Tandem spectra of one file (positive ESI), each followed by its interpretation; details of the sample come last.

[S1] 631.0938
[303.0503 100](C15H11O7+)  [153.0184 90](C7H5O4+)  [265.0345 48](C12H9O7+)  [237.0395 38](C11H9O6+)  [267.0503 31](C12H11O7+)  [329.0507 26](C13H13O10+)  [209.0445 23](C10H9O5+)  [195.0290 12](C9H7O5+)
[236.0312 11](C11H8O6+•)  [207.0288 11](C10H7O5+)  [311.0403 10](C13H11O9+)  [455.0600 9](C22H15O11+)  [249.0398 8](C12H9O6+)  [247.0237 7](C12H7O6+)  [275.0205 7]  [191.0341 6](C10H7O4+)
[183.0290 5](C8H7O5+)  [141.0183 5](C6H5O4+)
Which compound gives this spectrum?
Tentatively O=C(OC1C(Oc2c(-c3ccc(O)c(O)c3)oc3cc(O)cc(O)c3c2=O)OC(C(=O)O)C(O)C1O)c1cc(O)c(O)c(O)c1 or a related isomer (C28H22O17, [M+H]+). Likely class: Flavonoids. Estimated probability 0.52. Eluted at 4.9 min.
Chance of each structure for C28H22O17 [M+H]+: O=C(OC1C(Oc2c(-c3ccc(O)c(O)c3)oc3cc(O)cc(O)c3c2=O)OC(C(=O)O)C(O)C1O)c1cc(O)c(O)c(O)c1 0.35; none of these 0.65

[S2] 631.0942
[303.0502 100](C15H11O7+)  [153.0185 78](C7H5O4+)  [265.0345 43](C12H9O7+)  [237.0397 33](C11H9O6+)  [267.0502 30](C12H11O7+)  [329.0499 22](C13H13O10+)  [209.0444 21](C10H9O5+)  [195.0292 13](C9H7O5+)
[455.0598 12](C22H15O11+)  [311.0402 11](C13H11O9+)  [236.0316 10](C11H8O6+•)  [207.0289 9](C10H7O5+)  [249.0395 8](C12H9O6+)  [275.0192 7](C13H7O7+)  [191.0342 7](C10H7O4+)  [247.0244 6](C12H7O6+)
[183.0294 5](C8H7O5+)  [221.0438 4]
Identity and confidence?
Tentatively O=C(OC1C(Oc2c(-c3ccc(O)c(O)c3)oc3cc(O)cc(O)c3c2=O)OC(C(=O)O)C(O)C1O)c1cc(O)c(O)c(O)c1 or a related isomer (C28H22O17, [M+H]+). Likely class: Flavonoids. Estimated probability 0.52. Eluted at 5.0 min.
Chance of each structure for C28H22O17 [M+H]+: O=C(OC1C(Oc2c(-c3ccc(O)c(O)c3)oc3cc(O)cc(O)c3c2=O)OC(C(=O)O)C(O)C1O)c1cc(O)c(O)c(O)c1 0.35; none of these 0.65

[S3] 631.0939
[303.0502 100](C15H11O7+)  [153.0185 92](C7H5O4+)  [265.0344 43](C12H9O7+)  [237.0397 40](C11H9O6+)  [267.0499 29](C12H11O7+)  [329.0508 21](C13H13O10+)  [209.0449 19](C10H9O5+)  [455.0604 13](C22H15O11+)
[195.0286 11](C9H7O5+)  [236.0316 11](C11H8O6+•)  [311.0399 11](C13H11O9+)  [247.0242 9](C12H7O6+)  [207.0288 8](C10H7O5+)  [191.0342 8](C10H7O4+)  [275.0180 7](C13H7O7+)  [183.0293 6](C8H7O5+)
[179.0348 4](C9H7O4+)  [249.0397 4](C12H9O6+)
What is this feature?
Tentatively O=C(OC1C(Oc2c(-c3ccc(O)c(O)c3)oc3cc(O)cc(O)c3c2=O)OC(C(=O)O)C(O)C1O)c1cc(O)c(O)c(O)c1 or a related isomer (C28H22O17, [M+H]+). Likely class: Flavonoids. Estimated probability 0.52. Eluted at 5.1 min.
Chance of each structure for C28H22O17 [M+H]+: O=C(OC1C(Oc2c(-c3ccc(O)c(O)c3)oc3cc(O)cc(O)c3c2=O)OC(C(=O)O)C(O)C1O)c1cc(O)c(O)c(O)c1 0.35; none of these 0.65

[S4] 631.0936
[303.0502 100](C15H11O7+)  [153.0185 86](C7H5O4+)  [265.0345 49](C12H9O7+)  [237.0395 39](C11H9O6+)  [267.0501 34](C12H11O7+)  [209.0447 21](C10H9O5+)  [329.0506 21](C13H13O10+)  [311.0402 13](C13H11O9+)
[195.0290 13](C9H7O5+)  [236.0318 11](C11H8O6+•)  [207.0293 9](C10H7O5+)  [249.0398 9](C12H9O6+)  [455.0606 7](C22H15O11+)  [275.0193 7](C13H7O7+)  [191.0346 6](C10H7O4+)  [247.0236 6](C12H7O6+)
[219.0293 5](C11H7O5+)  [183.0289 5](C8H7O5+)
Best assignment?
Tentatively O=C(OC1C(Oc2c(-c3ccc(O)c(O)c3)oc3cc(O)cc(O)c3c2=O)OC(C(=O)O)C(O)C1O)c1cc(O)c(O)c(O)c1 or a related isomer (C28H22O17, [M+H]+). Likely class: Flavonoids. Estimated probability 0.52. Eluted at 4.9 min.
Chance of each structure for C28H22O17 [M+H]+: O=C(OC1C(Oc2c(-c3ccc(O)c(O)c3)oc3cc(O)cc(O)c3c2=O)OC(C(=O)O)C(O)C1O)c1cc(O)c(O)c(O)c1 0.35; none of these 0.65

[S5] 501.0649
[325.0320 100](C15H10NaO7+)  [501.0636 18](precursor)  [334.1764 14]  [334.1356 12]  [199.0216 10](C6H8NaO6+)  [419.2942 7]  [95.8937 6]  [177.8300 6]
[71.9958 5]
What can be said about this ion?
Best ion formula, uncertain: C21H18NaO13+. This scan alone may not settle the call. Estimated probability 0.83. Eluted at 5.1 min.

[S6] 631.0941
[303.0502 100](C15H11O7+)  [153.0184 75](C7H5O4+)  [265.0345 41](C12H9O7+)  [267.0500 31](C12H11O7+)  [237.0395 28](C11H9O6+)  [209.0449 23](C10H9O5+)  [329.0504 21](C13H13O10+)  [311.0405 12](C13H11O9+)
[455.0607 11](C22H15O11+)  [207.0289 11](C10H7O5+)  [195.0288 10](C9H7O5+)  [236.0313 7]  [249.0393 7](C12H9O6+)  [247.0237 6](C12H7O6+)  [191.0342 6](C10H7O4+)  [275.0191 6](C13H7O7+)
[183.0290 4](C8H7O5+)  [221.0456 4]
Which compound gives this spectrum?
Tentatively O=C(OC1C(Oc2c(-c3ccc(O)c(O)c3)oc3cc(O)cc(O)c3c2=O)OC(C(=O)O)C(O)C1O)c1cc(O)c(O)c(O)c1 or a related isomer (C28H22O17, [M+H]+). Likely class: Flavonoids. Estimated probability 0.52. Eluted at 4.9 min.
Chance of each structure for C28H22O17 [M+H]+: O=C(OC1C(Oc2c(-c3ccc(O)c(O)c3)oc3cc(O)cc(O)c3c2=O)OC(C(=O)O)C(O)C1O)c1cc(O)c(O)c(O)c1 0.35; none of these 0.65

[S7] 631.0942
[303.0503 100](C15H11O7+)  [153.0184 87](C7H5O4+)  [265.0347 39](C12H9O7+)  [267.0503 32](C12H11O7+)  [237.0395 32](C11H9O6+)  [329.0500 21](C13H13O10+)  [209.0445 19](C10H9O5+)  [311.0395 11](C13H11O9+)
[455.0625 11](C22H15O11+)  [195.0293 10](C9H7O5+)  [236.0322 10]  [275.0196 9](C13H7O7+)  [207.0294 8](C10H7O5+)  [191.0343 8](C10H7O4+)  [247.0240 7](C12H7O6+)  [249.0392 7](C12H9O6+)
[183.0291 6](C8H7O5+)  [221.0446 5](C11H9O5+)
Annotation?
Tentatively O=C(OC1C(Oc2c(-c3ccc(O)c(O)c3)oc3cc(O)cc(O)c3c2=O)OC(C(=O)O)C(O)C1O)c1cc(O)c(O)c(O)c1 or a related isomer (C28H22O17, [M+H]+). Likely class: Flavonoids. Estimated probability 0.52. Eluted at 5.0 min.
Chance of each structure for C28H22O17 [M+H]+: O=C(OC1C(Oc2c(-c3ccc(O)c(O)c3)oc3cc(O)cc(O)c3c2=O)OC(C(=O)O)C(O)C1O)c1cc(O)c(O)c(O)c1 0.35; none of these 0.65

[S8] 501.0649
[325.0320 100](C15H10NaO7+)  [501.0638 20](precursor)  [334.1347 15]  [199.0220 10](C6H8NaO6+)  [334.0984 6]  [334.1741 5]  [334.1927 5]  [455.4078 5]
[138.0431 4]  [177.0652 4]  [80.0371 3]
What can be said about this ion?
Best ion formula, uncertain: C21H18NaO13+. This scan alone may not settle the call. Estimated probability 0.83. Eluted at 4.9 min.

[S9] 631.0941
[303.0502 100](C15H11O7+)  [153.0184 99](C7H5O4+)  [265.0347 47](C12H9O7+)  [237.0395 43](C11H9O6+)  [267.0498 37](C12H11O7+)  [329.0502 24](C13H13O10+)  [209.0451 22](C10H9O5+)  [195.0285 16](C9H7O5+)
[236.0315 15](C11H8O6+•)  [207.0291 11](C10H7O5+)  [455.0601 11](C22H15O11+)  [311.0396 10](C13H11O9+)  [334.1404 9]  [247.0246 7](C12H7O6+)  [249.0392 6](C12H9O6+)  [191.0341 6](C10H7O4+)
[221.0460 6]  [275.0194 6](C13H7O7+)
Annotation?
Tentatively O=C(OC1C(Oc2c(-c3ccc(O)c(O)c3)oc3cc(O)cc(O)c3c2=O)OC(C(=O)O)C(O)C1O)c1cc(O)c(O)c(O)c1 or a related isomer (C28H22O17, [M+H]+). Likely class: Flavonoids. Estimated probability 0.52. Eluted at 5.0 min.
Chance of each structure for C28H22O17 [M+H]+: O=C(OC1C(Oc2c(-c3ccc(O)c(O)c3)oc3cc(O)cc(O)c3c2=O)OC(C(=O)O)C(O)C1O)c1cc(O)c(O)c(O)c1 0.35; none of these 0.65

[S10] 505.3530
[205.1590 100](C14H21O+)  [187.1485 68](C14H19+)  [201.1639 67](C15H21+)  [469.3312 51](C30H45O4+ (loss of 2 H2O))  [405.3153 46](C29H41O+)  [423.3256 44](C29H43O2+ (loss of CH6O4))  [173.1329 34](C13H17+)  [177.1640 33](C13H21+)
[203.1432 31](C14H19O+)  [199.1482 30](C15H19+)  [451.3204 29](C30H43O3+ (loss of 3 H2O))  [175.1487 28](C13H19+)  [189.1641 25](C14H21+)  [147.1169 20](C11H15+)  [119.0858 19](C9H11+)  [185.1325 18](C14H17+)
[159.1171 18](C12H15+)  [393.3166 18](C28H41O+)
Which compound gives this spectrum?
Tentatively Arjungenin, CC1(C)CCC2(C(=O)O)CCC3(C)C(=CCC4C5(C)CC(O)C(O)C(C)(CO)C5CCC43C)C2C1O or a related isomer (C30H48O6, [M+H]+). Likely class: Prenol lipids. Estimated probability 0.59. Eluted at 5.0 min.
Chance of each structure for C30H48O6 [M+H]+: Myrianthic acid, CC1CCC2(C(=O)O)CCC3(C)C(=CCC4C5(C)CC(O)C(O)C(C)(CO)C5CCC43C)C2C1(C)O 0.15; Arjungenin, CC1(C)CCC2(C(=O)O)CCC3(C)C(=CCC4C5(C)CC(O)C(O)C(C)(CO)C5CCC43C)C2C1O 0.10; 1,2,3,19-Tetrahydroxyurs-12-en-28-oic acid, CC1CCC2(C(=O)O)CCC3(C)C(=CCC4C5(C)C(O)C(O)C(O)C(C)(C)C5CCC43C)C2C1(C)O 0.04; none of these 0.71

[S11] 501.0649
[325.0321 100](C15H10NaO7+)  [501.0649 19](precursor)  [334.1475 11]  [199.0216 10](C6H8NaO6+)  [334.1083 9]  [175.0260 5]  [443.0631 5](C21H15O11+ (loss of H3NaO2))  [188.9358 5]
[82.9194 5]  [265.1552 5]  [70.9758 4]
Annotation?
Tentatively Quercetin-3-O-glucuronide, O=C(O)C1OC(Oc2c(-c3ccc(O)c(O)c3)oc3cc(O)cc(O)c3c2=O)C(O)C(O)C1O or a related isomer (C21H18O13, [M+Na]+). This scan alone may not settle the call. Estimated probability 0.61. Eluted at 5.0 min.
Chance of each structure for C21H18O13 [M+Na]+: Quercetin-3-O-glucuronide, O=C(O)C1OC(Oc2c(-c3ccc(O)c(O)c3)oc3cc(O)cc(O)c3c2=O)C(O)C(O)C1O 0.30; O=C(O)C1OC(Oc2cc(O)cc3oc(-c4ccc(O)c(O)c4)c(O)c(=O)c23)C(O)C(O)C1O 0.05; none of these 0.65

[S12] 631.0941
[303.0501 100](C15H11O7+)  [153.0184 95](C7H5O4+)  [265.0347 41](C12H9O7+)  [267.0506 33](C12H11O7+)  [237.0395 31](C11H9O6+)  [329.0503 25](C13H13O10+)  [209.0451 24](C10H9O5+)  [455.0608 14](C22H15O11+)
[236.0315 14](C11H8O6+•)  [195.0291 13](C9H7O5+)  [207.0290 10](C10H7O5+)  [311.0399 9](C13H11O9+)  [249.0403 9](C12H9O6+)  [247.0242 8](C12H7O6+)  [275.0179 7](C13H7O7+)  [405.3135 6]
[221.0443 5](C11H9O5+)  [183.0291 5](C8H7O5+)
What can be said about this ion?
Tentatively O=C(OC1C(Oc2c(-c3ccc(O)c(O)c3)oc3cc(O)cc(O)c3c2=O)OC(C(=O)O)C(O)C1O)c1cc(O)c(O)c(O)c1 or a related isomer (C28H22O17, [M+H]+). Likely class: Flavonoids. Estimated probability 0.52. Eluted at 5.0 min.
Chance of each structure for C28H22O17 [M+H]+: O=C(OC1C(Oc2c(-c3ccc(O)c(O)c3)oc3cc(O)cc(O)c3c2=O)OC(C(=O)O)C(O)C1O)c1cc(O)c(O)c(O)c1 0.35; none of these 0.65

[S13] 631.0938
[303.0502 100](C15H11O7+)  [153.0184 79](C7H5O4+)  [265.0345 40](C12H9O7+)  [237.0397 36](C11H9O6+)  [267.0504 30](C12H11O7+)  [209.0446 21](C10H9O5+)  [329.0505 20](C13H13O10+)  [195.0293 13](C9H7O5+)
[236.0310 11](C11H8O6+•)  [207.0287 11](C10H7O5+)  [311.0402 9](C13H11O9+)  [455.0613 8](C22H15O11+)  [275.0196 8](C13H7O7+)  [247.0239 6](C12H7O6+)  [191.0342 5](C10H7O4+)  [249.0395 5](C12H9O6+)
[334.1556 4]  [183.0287 3]
Identity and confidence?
Tentatively O=C(OC1C(Oc2c(-c3ccc(O)c(O)c3)oc3cc(O)cc(O)c3c2=O)OC(C(=O)O)C(O)C1O)c1cc(O)c(O)c(O)c1 or a related isomer (C28H22O17, [M+H]+). Likely class: Flavonoids. Estimated probability 0.52. Eluted at 4.9 min.
Chance of each structure for C28H22O17 [M+H]+: O=C(OC1C(Oc2c(-c3ccc(O)c(O)c3)oc3cc(O)cc(O)c3c2=O)OC(C(=O)O)C(O)C1O)c1cc(O)c(O)c(O)c1 0.35; none of these 0.65

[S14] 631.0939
[303.0503 100](C15H11O7+)  [153.0185 84](C7H5O4+)  [265.0345 42](C12H9O7+)  [237.0397 35](C11H9O6+)  [267.0503 31](C12H11O7+)  [329.0515 21](C13H13O10+)  [209.0448 20](C10H9O5+)  [236.0314 12](C11H8O6+•)
[195.0295 11](C9H7O5+)  [207.0290 10](C10H7O5+)  [311.0400 9](C13H11O9+)  [455.0621 8](C22H15O11+)  [249.0396 8](C12H9O6+)  [275.0178 7](C13H7O7+)  [191.0338 7](C10H7O4+)  [247.0236 6](C12H7O6+)
[183.0292 5](C8H7O5+)  [221.0450 4](C11H9O5+)
What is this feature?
Tentatively O=C(OC1C(Oc2c(-c3ccc(O)c(O)c3)oc3cc(O)cc(O)c3c2=O)OC(C(=O)O)C(O)C1O)c1cc(O)c(O)c(O)c1 or a related isomer (C28H22O17, [M+H]+). Likely class: Flavonoids. Estimated probability 0.52. Eluted at 4.9 min.
Chance of each structure for C28H22O17 [M+H]+: O=C(OC1C(Oc2c(-c3ccc(O)c(O)c3)oc3cc(O)cc(O)c3c2=O)OC(C(=O)O)C(O)C1O)c1cc(O)c(O)c(O)c1 0.35; none of these 0.65

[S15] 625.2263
[625.2263 100](precursor)  [385.1261 26](C19H22NaO7+)  [399.1402 17](C20H24NaO7+)  [232.0707 15](C11H13NaO4+•)  [175.0370 8](C8H8NaO3+)  [394.2011 8]  [463.3129 8]  [413.8126 7]
[311.7803 7]  [218.0377 7]  [334.9255 6]  [96.9753 6]
Annotation?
Best ion formula, uncertain: C31H38NaO12+. Estimated probability 0.68. Eluted at 5.0 min.

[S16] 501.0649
[325.0318 100](C15H10NaO7+)  [501.0631 18](precursor)  [199.0218 15](C6H8NaO6+)  [334.1392 14]  [334.1944 6]  [421.9155 6]  [464.2686 5]  [334.1032 5]
[403.2593 5]
Best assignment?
Tentatively Quercetin-3-O-glucuronide, O=C(O)C1OC(Oc2c(-c3ccc(O)c(O)c3)oc3cc(O)cc(O)c3c2=O)C(O)C(O)C1O or a related isomer (C21H18O13, [M+Na]+). Estimated probability 0.65. Eluted at 5.0 min.
Chance of each structure for C21H18O13 [M+Na]+: Quercetin-3-O-glucuronide, O=C(O)C1OC(Oc2c(-c3ccc(O)c(O)c3)oc3cc(O)cc(O)c3c2=O)C(O)C(O)C1O 0.33; O=C(O)C1OC(Oc2cc(O)cc3oc(-c4ccc(O)c(O)c4)c(O)c(=O)c23)C(O)C(O)C1O 0.05; none of these 0.62

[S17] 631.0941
[303.0500 100](C15H11O7+)  [153.0185 94](C7H5O4+)  [267.0504 37](C12H11O7+)  [265.0341 36](C12H9O7+)  [237.0395 33](C11H9O6+)  [329.0516 26](C13H13O10+)  [209.0444 20](C10H9O5+)  [455.0631 13](C22H15O11+)
[207.0288 12](C10H7O5+)  [311.0396 12](C13H11O9+)  [195.0286 11](C9H7O5+)  [236.0319 10]  [334.1348 10]  [247.0241 9](C12H7O6+)  [275.0191 8](C13H7O7+)  [183.0290 7](C8H7O5+)
[249.0400 6](C12H9O6+)  [191.0340 6](C10H7O4+)
What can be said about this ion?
Tentatively O=C(OC1C(Oc2c(-c3ccc(O)c(O)c3)oc3cc(O)cc(O)c3c2=O)OC(C(=O)O)C(O)C1O)c1cc(O)c(O)c(O)c1 or a related isomer (C28H22O17, [M+H]+). Likely class: Flavonoids. Estimated probability 0.52. Eluted at 5.1 min.
Chance of each structure for C28H22O17 [M+H]+: O=C(OC1C(Oc2c(-c3ccc(O)c(O)c3)oc3cc(O)cc(O)c3c2=O)OC(C(=O)O)C(O)C1O)c1cc(O)c(O)c(O)c1 0.35; none of these 0.65

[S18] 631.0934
[303.0502 100](C15H11O7+)  [153.0184 85](C7H5O4+)  [265.0346 43](C12H9O7+)  [237.0396 39](C11H9O6+)  [267.0502 32](C12H11O7+)  [329.0505 22](C13H13O10+)  [209.0448 19](C10H9O5+)  [195.0291 12](C9H7O5+)
[236.0320 11](C11H8O6+•)  [207.0294 11](C10H7O5+)  [311.0395 10](C13H11O9+)  [249.0401 8](C12H9O6+)  [275.0197 7](C13H7O7+)  [455.0611 7](C22H15O11+)  [191.0337 6](C10H7O4+)  [247.0236 6](C12H7O6+)
[183.0285 5](C8H7O5+)  [193.0493 4](C10H9O4+)
What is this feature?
Tentatively O=C(OC1C(Oc2c(-c3ccc(O)c(O)c3)oc3cc(O)cc(O)c3c2=O)OC(C(=O)O)C(O)C1O)c1cc(O)c(O)c(O)c1 or a related isomer (C28H22O17, [M+H]+). Likely class: Flavonoids. Estimated probability 0.52. Eluted at 4.8 min.
Chance of each structure for C28H22O17 [M+H]+: O=C(OC1C(Oc2c(-c3ccc(O)c(O)c3)oc3cc(O)cc(O)c3c2=O)OC(C(=O)O)C(O)C1O)c1cc(O)c(O)c(O)c1 0.35; none of these 0.65

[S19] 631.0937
[303.0500 100](C15H11O7+)  [153.0184 70](C7H5O4+)  [265.0346 41](C12H9O7+)  [329.0504 32](C13H13O10+)  [267.0503 32](C12H11O7+)  [237.0397 31](C11H9O6+)  [455.0608 18](C22H15O11+)  [209.0449 15](C10H9O5+)
[311.0397 13](C13H11O9+)  [236.0320 8]  [195.0292 7](C9H7O5+)  [275.0188 7](C13H7O7+)  [207.0288 6](C10H7O5+)  [334.1614 6]  [249.0387 5](C12H9O6+)  [247.0249 5](C12H7O6+)
[191.0347 5](C10H7O4+)  [183.0296 5](C8H7O5+)
Annotation?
Tentatively O=C(OC1C(Oc2c(-c3ccc(O)c(O)c3)oc3cc(O)cc(O)c3c2=O)OC(C(=O)O)C(O)C1O)c1cc(O)c(O)c(O)c1 or a related isomer (C28H22O17, [M+H]+). Likely class: Flavonoids. Estimated probability 0.52. Eluted at 5.1 min.
Chance of each structure for C28H22O17 [M+H]+: O=C(OC1C(Oc2c(-c3ccc(O)c(O)c3)oc3cc(O)cc(O)c3c2=O)OC(C(=O)O)C(O)C1O)c1cc(O)c(O)c(O)c1 0.35; none of these 0.65

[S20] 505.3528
[205.1589 100](C14H21O+)  [187.1483 83](C14H19+)  [201.1640 63](C15H21+)  [203.1799 51](C15H23+)  [405.3165 50](C29H41O+)  [173.1327 37](C13H17+)  [469.3322 36](C30H45O4+ (loss of 2 H2O))  [451.3226 35](C30H43O3+ (loss of 3 H2O))
[423.3269 34](C29H43O2+ (loss of CH6O4))  [199.1487 28](C15H19+)  [191.1436 27](C13H19O+)  [203.1434 27](C14H19O+)  [189.1635 25](C14H21+)  [175.1486 24](C13H19+)  [177.1647 24](C13H21+)  [221.1539 23](C14H21O2+)
[209.1539 17](C13H21O2+)  [213.1637 16](C16H21+)
Which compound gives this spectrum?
Tentatively Arjungenin, CC1(C)CCC2(C(=O)O)CCC3(C)C(=CCC4C5(C)CC(O)C(O)C(C)(CO)C5CCC43C)C2C1O or a related isomer (C30H48O6, [M+H]+). Likely class: Prenol lipids. Estimated probability 0.58. Eluted at 5.0 min.
Chance of each structure for C30H48O6 [M+H]+: Myrianthic acid, CC1CCC2(C(=O)O)CCC3(C)C(=CCC4C5(C)CC(O)C(O)C(C)(CO)C5CCC43C)C2C1(C)O 0.15; Arjungenin, CC1(C)CCC2(C(=O)O)CCC3(C)C(=CCC4C5(C)CC(O)C(O)C(C)(CO)C5CCC43C)C2C1O 0.10; 1,2,3,19-Tetrahydroxyurs-12-en-28-oic acid, CC1CCC2(C(=O)O)CCC3(C)C(=CCC4C5(C)C(O)C(O)C(O)C(C)(C)C5CCC43C)C2C1(C)O 0.04; none of these 0.71

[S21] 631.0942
[303.0503 100](C15H11O7+)  [153.0185 85](C7H5O4+)  [265.0345 41](C12H9O7+)  [237.0396 36](C11H9O6+)  [267.0502 36](C12H11O7+)  [329.0502 21](C13H13O10+)  [209.0446 21](C10H9O5+)  [195.0294 14](C9H7O5+)
[236.0308 11](C11H8O6+•)  [207.0291 10](C10H7O5+)  [249.0403 10](C12H9O6+)  [455.0620 10](C22H15O11+)  [311.0402 8](C13H11O9+)  [191.0341 8](C10H7O4+)  [275.0186 6](C13H7O7+)  [334.1167 6]
[247.0243 5](C12H7O6+)  [183.0298 3]
Annotation?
Tentatively O=C(OC1C(Oc2c(-c3ccc(O)c(O)c3)oc3cc(O)cc(O)c3c2=O)OC(C(=O)O)C(O)C1O)c1cc(O)c(O)c(O)c1 or a related isomer (C28H22O17, [M+H]+). Likely class: Flavonoids. Estimated probability 0.52. Eluted at 5.0 min.
Chance of each structure for C28H22O17 [M+H]+: O=C(OC1C(Oc2c(-c3ccc(O)c(O)c3)oc3cc(O)cc(O)c3c2=O)OC(C(=O)O)C(O)C1O)c1cc(O)c(O)c(O)c1 0.35; none of these 0.65

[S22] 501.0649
[325.0321 100](C15H10NaO7+)  [501.0670 20](precursor)  [334.1263 17]  [199.0217 12](C6H8NaO6+)  [334.1834 10]  [359.2159 7]
Annotation?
Best ion formula, uncertain: C21H18NaO13+. Estimated probability 0.84. Eluted at 5.0 min.
Chance of each structure for C21H18O13 [M+Na]+: O=C(O)C1OC(Oc2cc(O)cc3oc(-c4ccc(O)c(O)c4)c(O)c(=O)c23)C(O)C(O)C1O 0.08; O=C(O)C1OC(Oc2c(O)cc(O)c3c(=O)c(O)c(-c4ccc(O)cc4)oc23)C(O)C(O)C1O 0.05; none of these 0.87

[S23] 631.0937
[303.0501 100](C15H11O7+)  [153.0184 91](C7H5O4+)  [237.0394 43](C11H9O6+)  [265.0345 41](C12H9O7+)  [267.0501 38](C12H11O7+)  [209.0444 24](C10H9O5+)  [329.0508 21](C13H13O10+)  [195.0295 13](C9H7O5+)
[236.0314 12](C11H8O6+•)  [249.0399 12](C12H9O6+)  [207.0292 11](C10H7O5+)  [311.0402 11](C13H11O9+)  [455.0595 10](C22H15O11+)  [247.0239 9](C12H7O6+)  [275.0184 7](C13H7O7+)  [191.0337 6](C10H7O4+)
[183.0288 5](C8H7O5+)  [334.1671 5]
Annotation?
Tentatively O=C(OC1C(Oc2c(-c3ccc(O)c(O)c3)oc3cc(O)cc(O)c3c2=O)OC(C(=O)O)C(O)C1O)c1cc(O)c(O)c(O)c1 or a related isomer (C28H22O17, [M+H]+). Likely class: Flavonoids. Estimated probability 0.52. Eluted at 4.9 min.
Chance of each structure for C28H22O17 [M+H]+: O=C(OC1C(Oc2c(-c3ccc(O)c(O)c3)oc3cc(O)cc(O)c3c2=O)OC(C(=O)O)C(O)C1O)c1cc(O)c(O)c(O)c1 0.35; none of these 0.65

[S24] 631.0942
[303.0500 100](C15H11O7+)  [153.0184 88](C7H5O4+)  [265.0344 38](C12H9O7+)  [267.0505 36](C12H11O7+)  [237.0394 31](C11H9O6+)  [209.0446 24](C10H9O5+)  [329.0508 21](C13H13O10+)  [455.0613 14](C22H15O11+)
[236.0315 12](C11H8O6+•)  [311.0400 11](C13H11O9+)  [195.0287 9](C9H7O5+)  [207.0292 9](C10H7O5+)  [247.0242 8](C12H7O6+)  [334.1205 7]  [249.0395 7](C12H9O6+)  [275.0190 7](C13H7O7+)
[191.0346 6](C10H7O4+)  [293.0295 5](C13H9O8+)
Which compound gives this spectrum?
Tentatively O=C(OC1C(Oc2c(-c3ccc(O)c(O)c3)oc3cc(O)cc(O)c3c2=O)OC(C(=O)O)C(O)C1O)c1cc(O)c(O)c(O)c1 or a related isomer (C28H22O17, [M+H]+). Likely class: Flavonoids. Estimated probability 0.52. Eluted at 5.0 min.
Chance of each structure for C28H22O17 [M+H]+: O=C(OC1C(Oc2c(-c3ccc(O)c(O)c3)oc3cc(O)cc(O)c3c2=O)OC(C(=O)O)C(O)C1O)c1cc(O)c(O)c(O)c1 0.35; none of these 0.65

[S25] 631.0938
[303.0502 100](C15H11O7+)  [153.0185 87](C7H5O4+)  [265.0348 42](C12H9O7+)  [237.0398 34](C11H9O6+)  [267.0503 31](C12H11O7+)  [209.0448 21](C10H9O5+)  [329.0503 19](C13H13O10+)  [207.0291 11](C10H7O5+)
[195.0290 11](C9H7O5+)  [236.0314 10]  [455.0603 9](C22H15O11+)  [311.0390 9](C13H11O9+)  [275.0183 8](C13H7O7+)  [247.0241 7](C12H7O6+)  [191.0342 7](C10H7O4+)  [249.0398 6](C12H9O6+)
[141.0183 4](C6H5O4+)  [183.0292 4](C8H7O5+)
What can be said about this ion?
Tentatively O=C(OC1C(Oc2c(-c3ccc(O)c(O)c3)oc3cc(O)cc(O)c3c2=O)OC(C(=O)O)C(O)C1O)c1cc(O)c(O)c(O)c1 or a related isomer (C28H22O17, [M+H]+). Likely class: Flavonoids. Estimated probability 0.52. Eluted at 4.9 min.
Chance of each structure for C28H22O17 [M+H]+: O=C(OC1C(Oc2c(-c3ccc(O)c(O)c3)oc3cc(O)cc(O)c3c2=O)OC(C(=O)O)C(O)C1O)c1cc(O)c(O)c(O)c1 0.35; none of these 0.65

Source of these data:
Species: Oenothera biennis
Acquired on: Orbitrap Fusion
This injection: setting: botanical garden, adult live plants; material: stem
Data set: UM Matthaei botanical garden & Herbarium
Keywords: Plant peptides
